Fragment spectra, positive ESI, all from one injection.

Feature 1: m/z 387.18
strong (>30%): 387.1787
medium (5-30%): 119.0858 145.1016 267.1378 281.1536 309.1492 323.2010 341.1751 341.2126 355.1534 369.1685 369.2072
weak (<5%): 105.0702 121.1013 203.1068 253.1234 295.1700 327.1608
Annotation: Low-mass fragments fit 121.1013 C9H13+, 119.0858 C9H11+, 105.0702 C8H9+. Observed at 8.7 min.

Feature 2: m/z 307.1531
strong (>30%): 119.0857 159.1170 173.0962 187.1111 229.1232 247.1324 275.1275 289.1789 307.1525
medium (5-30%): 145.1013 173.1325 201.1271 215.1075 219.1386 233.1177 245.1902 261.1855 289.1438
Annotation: Low-mass fragments fit 173.1325 C13H17+, 159.1170 C12H15+, 119.0857 C9H11+. Observed at 8.8 min.

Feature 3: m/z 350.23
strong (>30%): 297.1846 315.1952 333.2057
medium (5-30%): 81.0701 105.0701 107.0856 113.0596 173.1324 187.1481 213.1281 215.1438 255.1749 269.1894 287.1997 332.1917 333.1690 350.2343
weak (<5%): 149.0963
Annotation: Low-mass fragments fit 113.0596 C6H9O2+, 107.0856 C8H11+, 105.0701 C8H9+, 81.0701 C6H9+. Observed at 9.5 min.

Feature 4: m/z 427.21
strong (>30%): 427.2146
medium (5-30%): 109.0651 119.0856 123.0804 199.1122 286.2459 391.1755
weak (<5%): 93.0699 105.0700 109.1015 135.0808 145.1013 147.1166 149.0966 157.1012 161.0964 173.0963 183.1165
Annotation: Low-mass fragments fit 149.0966 C10H13O+, 147.1166 C11H15+, 135.0808 C9H11O+, 123.0804 C8H11O+, 119.0856 C9H11+, 109.1015 C8H13+, 109.0651 C7H9O+, 105.0700 C8H9+, 93.0699 C7H9+. Observed at 9.5 min.

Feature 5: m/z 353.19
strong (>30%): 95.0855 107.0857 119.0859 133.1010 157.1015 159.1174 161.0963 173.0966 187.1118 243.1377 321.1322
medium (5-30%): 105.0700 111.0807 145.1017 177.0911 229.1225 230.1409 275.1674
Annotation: Low-mass fragments fit 159.1174 C12H15+, 133.1010 C10H13+, 119.0859 C9H11+, 111.0807 C7H11O+, 107.0857 C8H11+, 105.0700 C8H9+, 95.0855 C7H11+. Observed at 9.7 min.

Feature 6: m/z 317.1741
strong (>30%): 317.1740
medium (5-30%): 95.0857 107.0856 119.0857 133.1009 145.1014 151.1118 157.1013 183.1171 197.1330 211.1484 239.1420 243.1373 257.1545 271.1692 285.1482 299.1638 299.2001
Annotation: Low-mass fragments fit 151.1118 C10H15O+, 133.1009 C10H13+, 119.0857 C9H11+, 107.0856 C8H11+, 95.0857 C7H11+. Observed at 9.8 min.

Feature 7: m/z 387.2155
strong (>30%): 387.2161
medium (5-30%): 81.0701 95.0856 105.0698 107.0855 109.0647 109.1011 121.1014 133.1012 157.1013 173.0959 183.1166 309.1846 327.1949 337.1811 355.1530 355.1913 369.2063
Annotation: Low-mass fragments fit 133.1012 C10H13+, 121.1014 C9H13+, 109.1011 C8H13+, 109.0647 C7H9O+, 107.0855 C8H11+, 105.0698 C8H9+, 95.0856 C7H11+, 81.0701 C6H9+. Observed at 9.8 min.

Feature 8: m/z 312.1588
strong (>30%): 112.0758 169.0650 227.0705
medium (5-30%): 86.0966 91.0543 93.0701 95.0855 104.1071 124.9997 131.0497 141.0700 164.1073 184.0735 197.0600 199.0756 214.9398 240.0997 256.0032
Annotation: Low-mass fragments fit 164.1073 C10H14NO+, 141.0700 C11H9+, 112.0758 C6H10NO+, 104.1071 C5H14NO+, 95.0855 C7H11+, 93.0701 C7H9+, 91.0543 C7H7+, 86.0966 C5H12N+. Observed at 10.0 min.

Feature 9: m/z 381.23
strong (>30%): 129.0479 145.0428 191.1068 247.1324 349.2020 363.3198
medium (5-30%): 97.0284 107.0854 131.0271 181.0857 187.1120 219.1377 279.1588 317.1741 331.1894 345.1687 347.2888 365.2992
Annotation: Low-mass fragments fit 107.0854 C8H11+, 97.0284 C5H5O2+. Observed at 10.1 min.

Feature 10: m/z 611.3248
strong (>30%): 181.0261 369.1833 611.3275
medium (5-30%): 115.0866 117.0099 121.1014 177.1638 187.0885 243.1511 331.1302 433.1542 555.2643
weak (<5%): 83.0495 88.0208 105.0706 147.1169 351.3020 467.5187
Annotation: Low-mass fragments fit 147.1169 C11H15+, 121.1014 C9H13+, 115.0866 C5H11N2O+, 83.0495 C5H7O+. Observed at 10.8 min.

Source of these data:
Source given for the study: environmental samples
Instrument: Q Exactive
Study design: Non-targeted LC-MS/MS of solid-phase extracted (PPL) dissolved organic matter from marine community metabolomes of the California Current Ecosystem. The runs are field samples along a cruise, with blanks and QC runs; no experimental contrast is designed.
Sample metadata: extract: PPL solid-phase extraction, methanol elution; latitude and longitude as deposited: 34.85 N, 121.41 W; material: seawater dissolved organic matter; method: C18 reverse phase, positive ESI, Q Exactive
Dataset: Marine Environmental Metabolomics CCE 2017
